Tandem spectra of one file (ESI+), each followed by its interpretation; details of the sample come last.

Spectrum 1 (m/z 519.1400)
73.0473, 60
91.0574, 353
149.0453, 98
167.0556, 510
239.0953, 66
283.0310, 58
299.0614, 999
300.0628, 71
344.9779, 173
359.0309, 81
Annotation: Reads as siloxane background ion. Elutes at 5 s.

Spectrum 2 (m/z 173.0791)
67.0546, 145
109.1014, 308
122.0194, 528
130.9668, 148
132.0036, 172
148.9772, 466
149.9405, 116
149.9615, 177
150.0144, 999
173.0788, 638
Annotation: Ion formula probably C6H14NaO4+. The call may need more than this one scan. Some main peaks are unassigned, so the spectrum may be mixed. Elutes at 55 s.

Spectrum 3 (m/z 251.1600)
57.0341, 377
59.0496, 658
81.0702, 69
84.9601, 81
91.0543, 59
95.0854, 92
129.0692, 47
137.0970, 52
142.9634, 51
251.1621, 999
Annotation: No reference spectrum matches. Tentative formulas, best first: C10H23N2O5+ 0.46. By mass alone: 95.0854 C7H11+, 59.0496 C3H7O+, 57.0341 C3H5O+. Elutes at 190 s.

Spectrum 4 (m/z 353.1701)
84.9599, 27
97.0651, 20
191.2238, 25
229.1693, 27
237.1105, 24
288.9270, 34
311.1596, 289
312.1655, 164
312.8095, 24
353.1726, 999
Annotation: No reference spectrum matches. No confident formula. Precursor loses C2H2O to 311.1596. By mass alone: 97.0651 C6H9O+. Elutes at 186 s.

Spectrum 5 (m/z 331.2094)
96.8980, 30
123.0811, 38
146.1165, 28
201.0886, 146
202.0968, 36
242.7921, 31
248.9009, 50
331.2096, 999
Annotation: Ion formula C15H32NaO6+; adduct and structure open. This ion alone may not settle the call. Elutes at 179 s.

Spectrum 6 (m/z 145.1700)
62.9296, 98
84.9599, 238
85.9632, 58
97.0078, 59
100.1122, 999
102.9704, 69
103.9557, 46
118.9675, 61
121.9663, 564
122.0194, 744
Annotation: Ion C8H21N2+, likely [M+H]+ of C8H20N2; structure open. Some main peaks are unassigned, so the spectrum may be mixed. Elutes at 36 s.

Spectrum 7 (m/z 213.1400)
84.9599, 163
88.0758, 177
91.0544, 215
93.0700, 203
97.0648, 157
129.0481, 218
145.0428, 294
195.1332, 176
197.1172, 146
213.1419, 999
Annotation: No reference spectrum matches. No confident formula. By mass alone: 93.0700 C7H9+, 91.0544 C7H7+. Possible markers: 91.0544 (benzyl or tropylium). Elutes at 153 s.

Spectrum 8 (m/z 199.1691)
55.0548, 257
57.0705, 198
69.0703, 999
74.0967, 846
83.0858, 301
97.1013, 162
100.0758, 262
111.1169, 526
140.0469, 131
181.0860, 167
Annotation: Ion C12H23O2+, likely [M+H]+ of C12H22O2; structure open. Elutes at 17 s.
Peak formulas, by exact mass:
m/z 55.0548 C4H7+
m/z 57.0705 C4H9+
m/z 69.0703 C5H9+
m/z 83.0858 C6H11+
m/z 97.1013 C7H13+
m/z 111.1169 C8H15+

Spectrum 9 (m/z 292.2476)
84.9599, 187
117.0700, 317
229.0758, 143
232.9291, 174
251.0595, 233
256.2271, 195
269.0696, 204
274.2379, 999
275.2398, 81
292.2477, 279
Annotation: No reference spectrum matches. Tentative formulas, best first: C15H34NO4+ 0.75. If right, neutral C15H33NO4, [M+H]+. Assuming C15H34NO4+: peaks explained: 274.2379 C15H32NO3+, 256.2271 C15H30NO2+, 117.0700 C9H9+. Precursor loses H2O to 274.2379, 2 H2O to 256.2271. Elutes at 168 s.

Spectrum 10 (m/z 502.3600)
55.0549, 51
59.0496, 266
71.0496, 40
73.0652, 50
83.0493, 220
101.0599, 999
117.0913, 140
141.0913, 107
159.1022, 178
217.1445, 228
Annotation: Ion formula probably C23H52NO10+. Elutes at 203 s.
Peak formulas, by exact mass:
m/z 55.0549 C4H7+
m/z 59.0496 C3H7O+
m/z 73.0652 C4H9O+
m/z 83.0493 C5H7O+
m/z 101.0599 C5H9O2+
m/z 117.0913 C6H13O2+
m/z 141.0913 C8H13O2+
m/z 159.1022 C8H15O3+
m/z 217.1445 C11H21O4+

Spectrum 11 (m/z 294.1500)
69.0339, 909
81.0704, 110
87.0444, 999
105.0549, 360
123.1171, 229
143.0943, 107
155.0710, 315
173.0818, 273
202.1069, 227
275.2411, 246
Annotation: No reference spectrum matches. No confident formula. By mass alone: 123.1171 C9H15+, 105.0549 C4H9O3+, 87.0444 C4H7O2+, 81.0704 C6H9+, 69.0339 C4H5O+. Elutes at 160 s.

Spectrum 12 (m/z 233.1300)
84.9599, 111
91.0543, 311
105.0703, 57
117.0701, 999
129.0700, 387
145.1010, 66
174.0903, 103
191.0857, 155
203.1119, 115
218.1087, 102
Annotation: The ion at 117.0701 would be the monomer if this is a proton-bound dimer. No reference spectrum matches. Tentative formulas, best first: C11H22O3P+ 0.10. By mass alone: 145.1010 C11H13+, 129.0700 C10H9+, 117.0701 C9H9+, 105.0703 C8H9+, 91.0543 C7H7+. Possible markers: 91.0543 (benzyl or tropylium). Elutes at 213 s.

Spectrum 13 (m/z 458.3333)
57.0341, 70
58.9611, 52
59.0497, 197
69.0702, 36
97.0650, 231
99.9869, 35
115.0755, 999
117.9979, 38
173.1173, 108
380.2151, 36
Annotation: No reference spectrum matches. No confident formula. By mass alone: 115.0755 C6H11O2+, 97.0650 C6H9O+, 59.0497 C3H7O+, 57.0341 C3H5O+. Elutes at 199 s.

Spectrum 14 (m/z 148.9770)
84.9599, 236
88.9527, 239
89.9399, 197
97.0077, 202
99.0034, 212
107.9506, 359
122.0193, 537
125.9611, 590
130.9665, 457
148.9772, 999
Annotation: Likely iron adduct ion: FeC2H7NO3+. Elutes at 51 s.

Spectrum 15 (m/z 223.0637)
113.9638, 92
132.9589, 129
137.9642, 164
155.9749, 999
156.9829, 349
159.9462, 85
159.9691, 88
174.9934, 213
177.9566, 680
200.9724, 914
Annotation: Reads as inorganic or metal-containing ion. Elutes at 32 s.

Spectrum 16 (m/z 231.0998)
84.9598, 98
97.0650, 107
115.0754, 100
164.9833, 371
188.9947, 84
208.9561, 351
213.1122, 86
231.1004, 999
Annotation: Reads as inorganic or metal-containing ion. Elutes at 123 s.

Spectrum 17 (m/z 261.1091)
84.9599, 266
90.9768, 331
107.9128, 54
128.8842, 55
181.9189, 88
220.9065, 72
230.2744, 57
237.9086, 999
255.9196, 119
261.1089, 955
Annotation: Reads as inorganic or metal-containing ion. Elutes at 75 s.

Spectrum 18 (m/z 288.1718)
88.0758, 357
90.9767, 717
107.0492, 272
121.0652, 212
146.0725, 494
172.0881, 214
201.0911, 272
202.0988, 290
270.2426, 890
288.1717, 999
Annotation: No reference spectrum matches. No confident formula. By mass alone: 121.0652 C8H9O+, 107.0492 C7H7O+, 88.0758 C4H10NO+. Elutes at 188 s.

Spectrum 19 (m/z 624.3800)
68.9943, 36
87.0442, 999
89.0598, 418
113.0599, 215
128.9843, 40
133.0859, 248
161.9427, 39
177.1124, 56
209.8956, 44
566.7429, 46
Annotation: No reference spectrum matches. No confident formula. By mass alone: 113.0599 C6H9O2+, 89.0598 C4H9O2+, 87.0442 C4H7O2+. Possible markers: 89.0598 (polyethylene glycol unit). Elutes at 143 s.

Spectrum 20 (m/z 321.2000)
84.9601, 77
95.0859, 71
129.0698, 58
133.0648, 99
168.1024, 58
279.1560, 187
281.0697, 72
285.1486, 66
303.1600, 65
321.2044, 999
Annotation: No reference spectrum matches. No confident formula. By mass alone: 129.0698 C10H9+, 95.0859 C7H11+. Elutes at 187 s.

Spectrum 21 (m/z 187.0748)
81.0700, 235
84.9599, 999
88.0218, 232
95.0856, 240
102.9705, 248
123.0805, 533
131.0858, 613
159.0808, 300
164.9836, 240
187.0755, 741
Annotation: Ion formula probably C12H11O2+. Possibly formed in the source. Elutes at 176 s.

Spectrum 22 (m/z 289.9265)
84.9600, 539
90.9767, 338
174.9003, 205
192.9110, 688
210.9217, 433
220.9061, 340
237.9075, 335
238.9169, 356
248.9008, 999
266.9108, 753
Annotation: Reads as inorganic or metal-containing ion. Elutes at 38 s.

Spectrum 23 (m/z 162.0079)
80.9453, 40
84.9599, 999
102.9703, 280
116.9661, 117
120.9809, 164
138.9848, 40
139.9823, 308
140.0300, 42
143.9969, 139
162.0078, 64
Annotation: Reads as inorganic or metal-containing ion. Elutes at 103 s.

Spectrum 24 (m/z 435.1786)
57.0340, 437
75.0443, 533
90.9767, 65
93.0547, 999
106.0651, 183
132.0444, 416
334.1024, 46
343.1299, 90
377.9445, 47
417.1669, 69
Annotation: Ion formula probably C21H27N2O8+. Elutes at 174 s.
Structure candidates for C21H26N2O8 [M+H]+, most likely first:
0.18 O=C(Nc1ccc(Cc2ccc(NC(=O)OCC(O)CO)cc2)cc1)OCC(O)CO (in silico)
0.82 something else
Peak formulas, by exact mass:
m/z 57.0340 C3H5O+
m/z 75.0443 C3H7O2+
m/z 93.0547 C3H9O3+
m/z 106.0651 C7H8N+
m/z 132.0444 C8H6NO+
m/z 343.1299 C18H19N2O5+
m/z 417.1669 C21H25N2O7+

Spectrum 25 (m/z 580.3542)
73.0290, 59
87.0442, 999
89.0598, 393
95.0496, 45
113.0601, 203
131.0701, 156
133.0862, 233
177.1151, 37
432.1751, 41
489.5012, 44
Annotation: Ion formula probably C24H54NO14+. Elutes at 139 s.
Structure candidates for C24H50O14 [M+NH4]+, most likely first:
0.20 OCCOCCOCCOCCOCCOCCOCCOCCOCCOCCOCCOCCOO
0.04 OCCOCCOCCOCCOCCOCCOOCCOCCOCCOCCOCCOCCO
0.76 something else
Peak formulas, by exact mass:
m/z 73.0290 C3H5O2+
m/z 87.0442 C4H7O2+
m/z 89.0598 C4H9O2+
m/z 95.0496 C6H7O+
m/z 113.0601 C6H9O2+
m/z 131.0701 C6H11O3+
m/z 133.0862 C6H13O3+

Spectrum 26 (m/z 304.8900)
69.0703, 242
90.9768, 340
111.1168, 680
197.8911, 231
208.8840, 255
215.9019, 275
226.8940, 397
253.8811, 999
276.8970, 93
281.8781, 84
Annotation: Reads as inorganic or metal-containing ion. Elutes at 39 s.

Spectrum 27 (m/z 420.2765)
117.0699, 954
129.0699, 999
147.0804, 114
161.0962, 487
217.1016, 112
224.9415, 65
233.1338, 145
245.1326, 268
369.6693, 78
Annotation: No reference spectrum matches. Tentative formulas, best first: C24H38NO5+ 0.12. By mass alone: 129.0699 C10H9+, 117.0699 C9H9+. Elutes at 212 s.

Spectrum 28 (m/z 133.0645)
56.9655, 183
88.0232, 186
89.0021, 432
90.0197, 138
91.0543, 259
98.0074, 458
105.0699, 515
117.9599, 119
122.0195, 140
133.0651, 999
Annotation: Ion formula C9H9O+; adduct and structure open. Elutes at 187 s.

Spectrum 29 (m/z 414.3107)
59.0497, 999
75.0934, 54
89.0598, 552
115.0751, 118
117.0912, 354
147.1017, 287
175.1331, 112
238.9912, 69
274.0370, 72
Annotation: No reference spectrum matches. No confident formula. By mass alone: 147.1017 C7H15O3+, 117.0912 C6H13O2+, 89.0598 C4H9O2+, 59.0497 C3H7O+. Possible markers: 89.0598 (polyethylene glycol unit). Elutes at 184 s.

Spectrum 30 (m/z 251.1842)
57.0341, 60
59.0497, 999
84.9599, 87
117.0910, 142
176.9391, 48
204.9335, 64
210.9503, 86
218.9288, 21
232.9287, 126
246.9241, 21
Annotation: [M+H]+ of C12H26O5; best candidate, uncertain: Tetrapropylene glycol, CC(O)COC(C)COC(C)COC(C)CO. Elutes at 111 s.
Structure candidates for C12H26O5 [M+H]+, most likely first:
0.63 Tetrapropylene glycol, CC(O)COC(C)COC(C)COC(C)CO
0.05 CC(O)COC(C)COCC(C)OCC(C)O
0.32 something else
Peak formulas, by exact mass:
m/z 57.0341 C3H5O+
m/z 59.0497 C3H7O+
m/z 117.0910 C6H13O2+

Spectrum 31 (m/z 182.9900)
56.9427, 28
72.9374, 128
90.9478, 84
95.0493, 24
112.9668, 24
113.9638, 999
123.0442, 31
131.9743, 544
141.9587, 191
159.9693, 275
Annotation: Reads as inorganic or metal-containing ion. Elutes at 35 s.

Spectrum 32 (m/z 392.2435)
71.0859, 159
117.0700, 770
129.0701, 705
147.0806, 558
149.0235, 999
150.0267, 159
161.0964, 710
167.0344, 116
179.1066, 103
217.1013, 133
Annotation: Ion formula probably C22H34NO5+. Elutes at 213 s.
Peak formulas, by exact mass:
m/z 71.0859 C5H11+
m/z 117.0700 C9H9+
m/z 129.0701 C10H9+
m/z 147.0806 C10H11O+
m/z 149.0235 C8H5O3+
m/z 161.0964 C11H13O+
m/z 167.0344 C8H7O4+
m/z 179.1066 C11H15O2+

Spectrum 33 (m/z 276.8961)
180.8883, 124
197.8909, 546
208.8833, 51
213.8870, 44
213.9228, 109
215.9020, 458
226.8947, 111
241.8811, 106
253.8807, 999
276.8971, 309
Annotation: Reads as inorganic or metal-containing ion. Elutes at 36 s.

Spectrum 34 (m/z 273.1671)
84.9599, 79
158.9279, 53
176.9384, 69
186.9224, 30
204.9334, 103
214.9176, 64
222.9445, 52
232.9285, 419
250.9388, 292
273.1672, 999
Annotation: Ion formula C12H26NaO5+; adduct and structure open. This ion alone may not settle the call. Elutes at 124 s.

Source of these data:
Organism: Homo sapiens
MS platform: Q Exactive
Study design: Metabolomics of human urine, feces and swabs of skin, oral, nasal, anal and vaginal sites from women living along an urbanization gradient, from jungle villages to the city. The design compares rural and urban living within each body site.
This injection: method: C18 positive ESI, Q Exactive; run type: standard; material: standard mix of compounds
Title: Amerindians UrbanizationGradient
Repository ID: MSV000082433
